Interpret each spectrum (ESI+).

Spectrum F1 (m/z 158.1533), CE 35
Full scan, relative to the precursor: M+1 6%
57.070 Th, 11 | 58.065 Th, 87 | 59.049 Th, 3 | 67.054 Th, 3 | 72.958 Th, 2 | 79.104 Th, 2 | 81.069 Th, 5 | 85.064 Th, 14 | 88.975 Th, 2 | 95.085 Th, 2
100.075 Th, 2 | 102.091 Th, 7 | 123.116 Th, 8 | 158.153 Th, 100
Likely 2,2,6,6-Tetramethyl-4-piperidinol, CC1(C)CC(O)CC(C)(C)N1 (C9H19NO, [M+H]+). Confidence 0.76. Retention 4.9 min.
Candidates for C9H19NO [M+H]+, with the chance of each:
- 2,2,6,6-Tetramethyl-4-piperidinol, CC1(C)CC(O)CC(C)(C)N1 (0.76)
- other (0.24)
Fragment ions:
- 158.153: C9H20NO+ precursor
- 123.116: C9H15+ (loss of H2O + NH3)
- 102.091: C5H12NO+ (loss of C4H8)
- 85.064: C5H9O+ (loss of C4H11N)
- 81.069: C6H9+ (loss of C3H11NO)
- 58.065: C3H8N+
- 57.070: C4H9+

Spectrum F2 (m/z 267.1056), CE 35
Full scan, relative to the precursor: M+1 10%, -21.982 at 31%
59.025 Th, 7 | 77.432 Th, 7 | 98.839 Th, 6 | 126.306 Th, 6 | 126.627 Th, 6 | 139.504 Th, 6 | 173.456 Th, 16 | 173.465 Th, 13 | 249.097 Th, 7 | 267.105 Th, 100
Best ion formula, uncertain: C9H16N4NaO4+. Another ion of the same compound would help confirm this. Retention 4.9 min.

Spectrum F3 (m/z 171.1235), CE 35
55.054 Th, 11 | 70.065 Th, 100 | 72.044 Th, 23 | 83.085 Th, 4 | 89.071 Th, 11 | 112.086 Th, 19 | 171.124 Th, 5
C7H15N4O+; most likely C7H14N4O as [M+H]+. No structure assigned. Confidence 0.76. The spectrum may be mixed. Retention 4.9 min.
Candidates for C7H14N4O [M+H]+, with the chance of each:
- CC(=O)NC1CCCN1C(=N)N (in silico) (0.14)
- CC(=O)NCCC1CN=C(N)N1 (0.06)
- CNC(=O)C1CCCN1C(=N)N (in silico) (0.03)
- N=C(N)N1CCCC1CC(N)=O (in silico) (0.03)
- other (0.74)
Fragment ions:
- 171.124: C7H15N4O+ precursor
- 112.086: C5H10N3+ (loss of C2H5NO)
- 89.071: C3H9N2O+ (loss of C4H6N2)
- 72.044: C3H6NO+ (loss of C4H9N3)
- 70.065: C4H8N+
- 55.054: C4H7+

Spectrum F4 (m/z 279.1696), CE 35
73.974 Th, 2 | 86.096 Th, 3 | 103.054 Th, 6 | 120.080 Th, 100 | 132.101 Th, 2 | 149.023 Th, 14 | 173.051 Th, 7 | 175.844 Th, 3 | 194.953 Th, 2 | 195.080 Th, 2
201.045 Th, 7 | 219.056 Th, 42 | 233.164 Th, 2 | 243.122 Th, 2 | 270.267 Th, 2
Best ion formula, uncertain: C15H23N2O3+. Confidence 0.66. The spectrum may be mixed. Retention 4.9 min.
Fragment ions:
- 149.023: C8H5O3+
- 120.080: C8H10N+
- 103.054: C8H7+

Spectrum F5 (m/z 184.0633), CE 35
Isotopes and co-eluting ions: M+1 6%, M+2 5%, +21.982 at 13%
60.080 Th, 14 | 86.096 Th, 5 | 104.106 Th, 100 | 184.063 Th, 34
Likely choline sulfate, C[N+](C)(C)CCOS(=O)(=O)[O-] (C5H13NO4S, [M+H]+). Class: Organic sulfuric acids and derivatives. Confidence 0.82. Retention 4.9 min.
Candidates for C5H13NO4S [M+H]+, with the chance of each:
- choline sulfate, C[N+](C)(C)CCOS(=O)(=O)[O-] (0.82)
- other (0.18)
Fragment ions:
- 184.063: C5H14NO4S+ precursor
- 104.106: C5H14NO+ choline
- 86.096: C5H12N+ (loss of H2O4S)
- 60.080: C3H10N+ protonated trimethylamine

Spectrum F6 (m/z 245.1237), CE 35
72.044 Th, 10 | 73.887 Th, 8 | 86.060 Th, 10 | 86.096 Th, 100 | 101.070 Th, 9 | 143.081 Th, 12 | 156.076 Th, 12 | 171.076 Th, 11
C9H17N4O4+; most likely C9H16N4O4 as [M+H]+. No structure assigned. Confidence 0.77. The spectrum may be mixed. Retention 4.9 min.
Fragment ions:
- 171.076: C7H11N2O3+ (loss of C2H6N2O)
- 156.076: C6H10N3O2+ (loss of C3H7NO2)
- 143.081: C6H11N2O2+
- 101.070: C4H9N2O+
- 86.096: C5H12N+
- 86.060: C4H8NO+
- 72.044: C3H6NO+

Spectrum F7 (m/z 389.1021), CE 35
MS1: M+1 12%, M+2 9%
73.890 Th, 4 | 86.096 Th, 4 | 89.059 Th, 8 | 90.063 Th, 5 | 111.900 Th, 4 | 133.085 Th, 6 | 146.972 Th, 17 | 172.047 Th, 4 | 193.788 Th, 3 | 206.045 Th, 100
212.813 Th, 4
[2M+Na]+ of C5H13NO4S; best candidate, uncertain: choline sulfate, C[N+](C)(C)CCOS(=O)(=O)[O-]. Class: Organic sulfuric acids and derivatives. Another ion of the same compound would help confirm this. Confidence 0.65. Retention 4.9 min.
Fragment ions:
- 206.045: C5H13NNaO4S+
- 133.085: C6H13O3+
- 89.059: C4H9O2+
- 86.096: C5H12N+

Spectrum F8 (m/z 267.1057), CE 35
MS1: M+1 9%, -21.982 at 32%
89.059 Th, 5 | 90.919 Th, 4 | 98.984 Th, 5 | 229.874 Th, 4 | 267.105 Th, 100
C9H16N4NaO4+; most likely C9H16N4O4 as [M+Na]+. No structure assigned. Another ion of the same compound would help confirm this. Confidence 0.73. Retention 4.9 min.
Fragment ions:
- 267.105: C9H16N4NaO4+ precursor
- 89.059: C4H9O2+

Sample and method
Acquired on: Obitrap ID-X Tribrid
Run type: pooled QC
Method: HILIC, positive ESI, metabolomics
This injection: material: Bone
Project: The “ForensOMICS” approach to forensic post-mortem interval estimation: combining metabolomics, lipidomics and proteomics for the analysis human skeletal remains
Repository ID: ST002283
